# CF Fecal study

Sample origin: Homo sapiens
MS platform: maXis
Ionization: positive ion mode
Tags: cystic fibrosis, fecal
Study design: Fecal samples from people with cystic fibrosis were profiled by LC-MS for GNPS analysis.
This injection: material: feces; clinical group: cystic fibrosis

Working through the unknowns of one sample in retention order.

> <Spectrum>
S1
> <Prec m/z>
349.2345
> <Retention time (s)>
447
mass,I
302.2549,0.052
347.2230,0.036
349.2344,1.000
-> Ion formula probably C19H34NaO4+. This ion alone may not settle the call.

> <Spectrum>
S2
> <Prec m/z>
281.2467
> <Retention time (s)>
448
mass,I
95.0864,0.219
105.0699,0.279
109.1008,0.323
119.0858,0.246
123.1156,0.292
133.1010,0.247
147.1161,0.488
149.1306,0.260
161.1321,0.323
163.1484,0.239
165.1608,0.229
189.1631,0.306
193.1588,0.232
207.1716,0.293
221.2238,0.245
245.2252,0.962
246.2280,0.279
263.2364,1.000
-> Likely formula C18H32O2 ([M+H]+, ion C18H33O2+). Confidence 0.79.
Peaks: 105.0699 = C8H9+; 109.1008 = C8H13+; 119.0858 = C9H11+; 123.1156 = C9H15+; 133.1010 = C10H13+; 147.1161 = C11H15+; 163.1484 = C12H19+; 193.1588 = C13H21O+ (loss of C5H12O); 245.2252 = C18H29+ (loss of 2 H2O); 263.2364 = C18H31O+ (loss of H2O)

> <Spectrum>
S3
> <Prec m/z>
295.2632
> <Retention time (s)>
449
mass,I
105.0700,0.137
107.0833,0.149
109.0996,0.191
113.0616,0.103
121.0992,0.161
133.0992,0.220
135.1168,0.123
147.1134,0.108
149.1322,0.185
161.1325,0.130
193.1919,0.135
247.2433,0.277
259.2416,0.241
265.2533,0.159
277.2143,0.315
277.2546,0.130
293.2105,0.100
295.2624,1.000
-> Ion formula C19H35O2+; adduct and structure open.

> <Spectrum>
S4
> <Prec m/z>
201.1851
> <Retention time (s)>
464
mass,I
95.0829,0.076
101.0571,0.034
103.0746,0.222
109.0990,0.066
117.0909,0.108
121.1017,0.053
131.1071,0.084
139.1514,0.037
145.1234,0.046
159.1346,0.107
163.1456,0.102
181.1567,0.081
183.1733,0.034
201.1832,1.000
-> Ion formula C12H25O2+; adduct and structure open. This scan alone may not settle the call.

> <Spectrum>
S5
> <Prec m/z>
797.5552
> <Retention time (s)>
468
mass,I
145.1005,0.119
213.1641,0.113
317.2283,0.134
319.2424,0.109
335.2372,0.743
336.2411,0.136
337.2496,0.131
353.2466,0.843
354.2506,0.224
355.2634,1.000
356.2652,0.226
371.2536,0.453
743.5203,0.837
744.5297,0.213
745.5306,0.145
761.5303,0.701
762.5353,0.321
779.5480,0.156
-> Ion formula probably C48H77O9+. Confidence 0.55.
Peaks: 145.1005 = C11H13+; 213.1641 = C16H21+; 319.2424 = C24H31+; 335.2372 = C24H31O+; 353.2466 = C24H33O2+; 355.2634 = C24H35O2+; 743.5203 = C48H71O6+ (loss of 3 H2O); 744.5297 = C48H72O6+•; 761.5303 = C48H73O7+ (loss of 2 H2O); 779.5480 = C48H75O8+ (loss of H2O)
Ranked candidates for C48H76O9 [M+H]+: CC(CCC(=O)OC1CCC2(C)C(C1)CC(O)C1C2CC(O)C2(C)C(C(C)CCC(=O)O)CCC12)C1CCC2C3C(=O)CC4CC(O)CCC4(C)C3CC(O)C12C (in silico) (19%); none of these (81%)

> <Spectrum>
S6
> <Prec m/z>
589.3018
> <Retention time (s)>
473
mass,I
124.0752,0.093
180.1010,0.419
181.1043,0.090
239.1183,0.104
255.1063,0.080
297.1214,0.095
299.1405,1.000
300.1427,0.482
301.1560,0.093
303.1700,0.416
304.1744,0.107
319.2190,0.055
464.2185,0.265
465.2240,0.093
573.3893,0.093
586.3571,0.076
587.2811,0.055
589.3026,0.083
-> Tentatively C=CC1=C(C)C(Cc2[nH]c(Cc3[nH]c(C=C4NC(=O)C(C)=C4CC)c(C)c3CCC(=O)O)c(CCC(=O)O)c2C)NC1=O or a related isomer (C33H40N4O6, [M+H]+). Likely class: Tetrapyrroles and derivatives. Confidence 0.51.
Peaks: 124.0752 = C7H10NO+; 180.1010 = C10H14NO2+; 239.1183 = C15H15N2O+; 297.1214 = C17H17N2O3+; 303.1700 = C17H23N2O3+; 589.3026 = precursor

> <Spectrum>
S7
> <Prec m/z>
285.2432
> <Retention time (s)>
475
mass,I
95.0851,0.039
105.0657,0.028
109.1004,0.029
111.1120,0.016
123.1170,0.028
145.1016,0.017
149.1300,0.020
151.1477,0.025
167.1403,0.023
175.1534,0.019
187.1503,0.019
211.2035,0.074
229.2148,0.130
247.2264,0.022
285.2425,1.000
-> Likely formula C17H32O3 ([M+H]+, ion C17H33O3+). Confidence 0.81.
Peaks: 95.0851 = C7H11+; 109.1004 = C8H13+; 123.1170 = C9H15+; 145.1016 = C11H13+; 151.1477 = C11H19+; 229.2148 = C14H29O2+ (loss of C3H4O); 247.2264 = C14H31O3+ (loss of C3H2); 285.2425 = precursor

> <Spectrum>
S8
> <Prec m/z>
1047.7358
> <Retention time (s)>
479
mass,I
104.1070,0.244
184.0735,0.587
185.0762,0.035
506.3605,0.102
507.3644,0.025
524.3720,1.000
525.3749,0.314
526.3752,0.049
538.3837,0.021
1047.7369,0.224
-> Ion formula C52H109N2O14P2+; adduct and structure open. Some main peaks are unassigned, so the spectrum may be mixed.

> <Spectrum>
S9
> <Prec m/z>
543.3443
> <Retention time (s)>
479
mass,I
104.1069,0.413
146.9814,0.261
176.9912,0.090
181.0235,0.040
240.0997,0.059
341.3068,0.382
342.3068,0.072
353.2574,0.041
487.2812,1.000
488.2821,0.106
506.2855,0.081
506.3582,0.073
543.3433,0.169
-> Losses from the precursor: C4H8 to 487.2812. Fragments with one fitting formula: 104.1069 C5H14NO+. Often a marker: 104.1069 (choline); isomers are possible.

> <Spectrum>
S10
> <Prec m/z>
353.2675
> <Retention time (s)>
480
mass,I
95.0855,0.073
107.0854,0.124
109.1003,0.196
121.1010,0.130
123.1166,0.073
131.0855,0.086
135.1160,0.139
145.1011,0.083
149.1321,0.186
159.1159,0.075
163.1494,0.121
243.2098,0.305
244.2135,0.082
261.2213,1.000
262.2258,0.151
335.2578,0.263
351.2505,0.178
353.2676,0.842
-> A weak lead: MG 18:3, C21H36O4, [M+H]+. Confidence 0.51.
Peaks: 95.0855 = C7H11+; 107.0854 = C8H11+; 109.1003 = C8H13+; 121.1010 = C9H13+; 123.1166 = C9H15+; 131.0855 = C10H11+; 135.1160 = C10H15+; 145.1011 = C11H13+; 149.1321 = C11H17+; 159.1159 = C12H15+; 243.2098 = C18H27+; 261.2213 = C18H29O+ (loss of C3H8O3); 335.2578 = C21H35O3+ (loss of H2O); 353.2676 = precursor

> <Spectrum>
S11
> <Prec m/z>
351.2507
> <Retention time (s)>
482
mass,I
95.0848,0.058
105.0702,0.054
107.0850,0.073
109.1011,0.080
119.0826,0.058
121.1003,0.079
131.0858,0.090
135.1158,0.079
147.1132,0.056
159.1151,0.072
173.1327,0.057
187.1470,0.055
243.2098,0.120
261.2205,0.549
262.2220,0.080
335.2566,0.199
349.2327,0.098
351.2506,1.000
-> Ion formula probably C19H36NaO4+. Confidence 0.66.
Peaks: 95.0848 = C7H11+; 105.0702 = C8H9+; 107.0850 = C8H11+; 109.1011 = C8H13+; 121.1003 = C9H13+; 131.0858 = C10H11+; 135.1158 = C10H15+; 173.1327 = C13H17+; 187.1470 = C14H19+; 243.2098 = C18H27+; 261.2205 = C18H29O+ (loss of CH7NaO3); 351.2506 = precursor
Ranked candidates for C19H36O4 [M+Na]+: 2-octanoyloxypropyl octanoate, CCCCCCCC(=O)OCC(C)OC(=O)CCCCCCC (23%); none of these (77%)

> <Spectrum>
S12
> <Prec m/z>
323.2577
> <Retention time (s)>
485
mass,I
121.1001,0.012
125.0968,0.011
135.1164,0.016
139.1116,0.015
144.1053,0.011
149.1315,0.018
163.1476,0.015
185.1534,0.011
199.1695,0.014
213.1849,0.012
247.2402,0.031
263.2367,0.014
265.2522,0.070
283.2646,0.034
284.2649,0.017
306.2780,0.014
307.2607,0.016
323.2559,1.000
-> Ion formula probably C18H36NaO3+. Confidence 0.85.
Peaks: 121.1001 = C9H13+; 125.0968 = C8H13O+; 135.1164 = C10H15+; 139.1116 = C9H15O+; 149.1315 = C11H17+; 163.1476 = C12H19+; 185.1534 = C11H21O2+; 199.1695 = C12H23O2+; 213.1849 = C13H25O2+; 263.2367 = C18H31O+ (loss of H5NaO2); 265.2522 = C18H33O+ (loss of H3NaO2); 323.2559 = precursor

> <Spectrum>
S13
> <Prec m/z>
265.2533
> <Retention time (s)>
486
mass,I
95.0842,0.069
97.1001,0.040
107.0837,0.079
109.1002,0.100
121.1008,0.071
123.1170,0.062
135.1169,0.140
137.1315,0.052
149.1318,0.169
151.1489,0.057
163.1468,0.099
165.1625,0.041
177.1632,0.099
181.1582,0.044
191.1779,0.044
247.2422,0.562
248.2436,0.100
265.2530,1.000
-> Likely formula C18H34O2 ([M+H-H2O]+, ion C18H33O+). Confidence 0.80.
Peaks: 97.1001 = C7H13+; 109.1002 = C8H13+; 121.1008 = C9H13+; 123.1170 = C9H15+; 135.1169 = C10H15+; 137.1315 = C10H17+; 149.1318 = C11H17+; 163.1468 = C12H19+; 165.1625 = C12H21+; 177.1632 = C13H21+ (loss of C5H12O); 181.1582 = C12H21O+ (loss of C6H12); 191.1779 = C14H23+ (loss of C4H10O); 247.2422 = C18H31+ (loss of H2O); 265.2530 = precursor

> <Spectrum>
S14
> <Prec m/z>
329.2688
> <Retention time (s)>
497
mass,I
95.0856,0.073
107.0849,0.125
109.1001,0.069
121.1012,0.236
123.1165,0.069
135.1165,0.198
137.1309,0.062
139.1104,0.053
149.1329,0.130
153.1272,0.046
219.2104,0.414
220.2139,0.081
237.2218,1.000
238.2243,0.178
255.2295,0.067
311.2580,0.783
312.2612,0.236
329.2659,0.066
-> Likely the lipid MG 16:1 (C19H36O4, [M+H]+). Confidence 0.77.
Peaks: 95.0856 = C7H11+; 107.0849 = C8H11+; 109.1001 = C8H13+; 121.1012 = C9H13+; 123.1165 = C9H15+; 135.1165 = C10H15+; 139.1104 = C9H15O+; 149.1329 = C11H17+; 153.1272 = C10H17O+; 219.2104 = C16H27+; 237.2218 = C16H29O+ (loss of C3H8O3); 311.2580 = C19H35O3+ (loss of H2O); 329.2659 = precursor

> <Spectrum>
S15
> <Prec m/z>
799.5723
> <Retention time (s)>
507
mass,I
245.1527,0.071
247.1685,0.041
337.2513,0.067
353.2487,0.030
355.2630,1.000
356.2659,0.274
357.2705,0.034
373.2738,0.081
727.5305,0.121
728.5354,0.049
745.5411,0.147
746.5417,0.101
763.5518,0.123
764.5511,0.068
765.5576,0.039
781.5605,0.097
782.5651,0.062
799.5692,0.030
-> Tentatively CC(CCC(=O)OC1CCC2(C)C(C1)CC(O)C1C2CC(O)C2(C)C(C(C)CCC(=O)O)CCC12)C1CCC2C3C(O)CC4CC(O)CCC4(C)C3CC(O)C12C or a related isomer (C48H78O9, [M+H]+). Confidence 0.52.
Peaks: 245.1527 = C16H21O2+; 247.1685 = C16H23O2+; 337.2513 = C24H33O+; 355.2630 = C24H35O2+; 373.2738 = C24H37O3+; 727.5305 = C48H71O5+ (loss of H8O4); 745.5411 = C48H73O6+ (loss of 3 H2O); 746.5417 = C48H74O6+•; 763.5518 = C48H75O7+ (loss of 2 H2O); 781.5605 = C48H77O8+ (loss of H2O); 799.5692 = precursor
Ranked candidates for C48H78O9 [M+H]+: CC(CCC(=O)OC1CCC2(C)C(C1)CC(O)C1C2CC(O)C2(C)C(C(C)CCC(=O)O)CCC12)C1CCC2C3C(O)CC4CC(O)CCC4(C)C3CC(O)C12C (35%); CC(CCC(=O)OC(=O)CCC(C)C1CCC2C3C(O)CC4CC(O)CCC4(C)C3CC(O)C12C)C1CCC2C3C(O)CC4CC(O)CCC4(C)C3CC(O)C12C (7%); none of these (58%)

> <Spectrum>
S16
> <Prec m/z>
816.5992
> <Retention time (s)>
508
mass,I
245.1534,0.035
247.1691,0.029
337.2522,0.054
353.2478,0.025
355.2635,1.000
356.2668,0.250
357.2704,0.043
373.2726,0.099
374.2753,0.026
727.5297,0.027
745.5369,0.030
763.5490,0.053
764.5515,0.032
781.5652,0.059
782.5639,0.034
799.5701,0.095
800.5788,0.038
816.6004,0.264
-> Likely formula C48H78O9 ([M+NH4]+, ion C48H82NO9+). Confidence 0.72.
Peaks: 337.2522 = C24H33O+; 355.2635 = C24H35O2+; 373.2726 = C24H37O3+; 763.5490 = C48H75O7+ (loss of 2 H2O + NH3); 799.5701 = C48H79O9+ (loss of NH3); 816.6004 = precursor
Ranked candidates for C48H78O9 [M+NH4]+: CC(CCC(=O)OC1CCC2(C)C(C1)CC(O)C1C2CC(O)C2(C)C(C(C)CCC(=O)O)CCC12)C1CCC2C3C(O)CC4CC(O)CCC4(C)C3CC(O)C12C (38%); CC(CCC(=O)OC(=O)CCC(C)C1CCC2C3C(O)CC4CC(O)CCC4(C)C3CC(O)C12C)C1CCC2C3C(O)CC4CC(O)CCC4(C)C3CC(O)C12C (9%); CC(CCC(=O)O)C1CCC2C3C(O)CC4CCCC(C5CC(O)CC6CC(O)C7C8CCC(C(C)CCC(=O)O)C8(C)C(O)CC7C65C)C4(C)C3CC(O)C12C (6%); none of these (47%)

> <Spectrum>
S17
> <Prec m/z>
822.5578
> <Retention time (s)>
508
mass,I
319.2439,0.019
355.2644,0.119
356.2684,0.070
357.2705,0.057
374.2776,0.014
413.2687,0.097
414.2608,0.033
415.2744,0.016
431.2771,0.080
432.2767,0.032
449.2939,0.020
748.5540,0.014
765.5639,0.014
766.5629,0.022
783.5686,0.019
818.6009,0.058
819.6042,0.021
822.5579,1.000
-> Ion formula probably C48H78NaO9+. What was isolated is the M+1 isotope of that ion. Confidence 0.60.

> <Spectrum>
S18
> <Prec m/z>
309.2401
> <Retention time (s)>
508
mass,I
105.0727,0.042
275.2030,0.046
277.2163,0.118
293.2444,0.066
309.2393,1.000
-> Ion formula C17H34NaO3+; adduct and structure open. This ion alone may not settle the call.

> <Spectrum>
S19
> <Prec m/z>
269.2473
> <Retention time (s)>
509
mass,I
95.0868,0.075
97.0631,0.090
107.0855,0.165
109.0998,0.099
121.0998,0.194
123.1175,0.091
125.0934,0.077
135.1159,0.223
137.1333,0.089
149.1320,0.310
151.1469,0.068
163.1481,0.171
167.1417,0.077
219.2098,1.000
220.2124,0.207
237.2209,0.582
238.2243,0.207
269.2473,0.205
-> A weak lead: FA 16:1 methyl ester, C17H32O2, [M+H]+. This scan alone may not settle the call. Confidence 0.53.
Peaks: 107.0855 = C8H11+; 123.1175 = C9H15+; 135.1159 = C10H15+; 151.1469 = C11H19+; 167.1417 = C11H19O+; 219.2098 = C16H27+ (loss of CH6O2); 237.2209 = C16H29O+ (loss of CH4O); 269.2473 = precursor

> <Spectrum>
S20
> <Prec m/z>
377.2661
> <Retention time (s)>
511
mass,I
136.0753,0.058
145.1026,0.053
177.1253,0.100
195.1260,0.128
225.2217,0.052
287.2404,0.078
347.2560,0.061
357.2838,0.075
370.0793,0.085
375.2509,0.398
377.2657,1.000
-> Ion formula probably C21H38NaO4+. This scan alone may not settle the call.

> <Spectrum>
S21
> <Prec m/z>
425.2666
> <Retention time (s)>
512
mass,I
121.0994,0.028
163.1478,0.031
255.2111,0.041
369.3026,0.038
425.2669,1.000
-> Ion formula probably C25H38NaO4+. This scan alone may not settle the call. Confidence 0.70.
Peaks: 163.1478 = C12H19+; 255.2111 = C19H27+; 425.2669 = precursor
Ranked candidates for C25H38O4 [M+Na]+: COC(=O)CCC(=O)OCC12C=CC3(CCC4C(C)(C)CCCC4(C)C3CC1)C2 (14%); COC(=O)CCC(=O)OCC1(C)CCCC2(C)C1CCC13C=CC(C)(CCC12)C3 (5%); none of these (81%)

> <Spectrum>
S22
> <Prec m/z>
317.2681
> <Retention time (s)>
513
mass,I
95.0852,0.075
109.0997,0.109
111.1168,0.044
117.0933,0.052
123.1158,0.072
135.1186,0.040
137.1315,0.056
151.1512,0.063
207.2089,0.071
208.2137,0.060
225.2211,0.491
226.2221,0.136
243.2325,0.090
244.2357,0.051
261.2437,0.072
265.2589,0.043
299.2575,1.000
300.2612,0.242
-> A weak lead: MG 15:0, C18H36O4, [M+H]+. This scan alone may not settle the call. Confidence 0.64.
Peaks: 95.0852 = C7H11+; 111.1168 = C8H15+; 123.1158 = C9H15+; 137.1315 = C10H17+; 225.2211 = C15H29O+ (loss of C3H8O3); 243.2325 = C15H31O2+ (loss of C3H6O2); 299.2575 = C18H35O3+ (loss of H2O)

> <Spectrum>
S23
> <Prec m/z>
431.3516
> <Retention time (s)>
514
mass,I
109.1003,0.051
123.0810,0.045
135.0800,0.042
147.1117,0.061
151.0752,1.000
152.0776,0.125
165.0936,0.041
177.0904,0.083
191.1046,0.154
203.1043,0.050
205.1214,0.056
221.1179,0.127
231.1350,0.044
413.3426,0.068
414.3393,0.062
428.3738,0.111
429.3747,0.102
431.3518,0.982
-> Ion formula probably C28H47O3+. This scan alone may not settle the call. Confidence 0.76.
Peaks: 109.1003 = C8H13+; 123.0810 = C8H11O+; 135.0800 = C9H11O+; 151.0752 = C9H11O2+; 177.0904 = C11H13O2+; 205.1214 = C13H17O2+; 221.1179 = C13H17O3+; 413.3426 = C28H45O2+ (loss of H2O); 431.3518 = precursor

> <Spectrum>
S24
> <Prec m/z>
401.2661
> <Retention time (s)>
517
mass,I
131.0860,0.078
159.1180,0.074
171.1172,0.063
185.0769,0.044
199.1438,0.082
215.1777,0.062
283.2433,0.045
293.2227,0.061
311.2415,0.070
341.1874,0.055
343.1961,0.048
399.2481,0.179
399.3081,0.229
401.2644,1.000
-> Ion formula probably C23H38NaO4+. This scan alone may not settle the call.

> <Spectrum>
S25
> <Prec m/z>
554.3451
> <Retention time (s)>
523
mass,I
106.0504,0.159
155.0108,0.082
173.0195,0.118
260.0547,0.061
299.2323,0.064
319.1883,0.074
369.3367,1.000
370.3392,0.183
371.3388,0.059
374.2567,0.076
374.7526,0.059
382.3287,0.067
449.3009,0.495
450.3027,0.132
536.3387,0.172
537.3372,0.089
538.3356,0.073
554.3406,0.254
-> A weak lead: LPS 20:0, C26H52NO9P, [M+H]+. Confidence 0.58.
Peaks: 106.0504 = C3H8NO3+; 155.0108 = C3H8O5P+; 173.0195 = C3H10O6P+; 369.3367 = C23H45O3+; 382.3287 = C23H44NO3+; 449.3009 = C23H46O6P+; 554.3406 = precursor
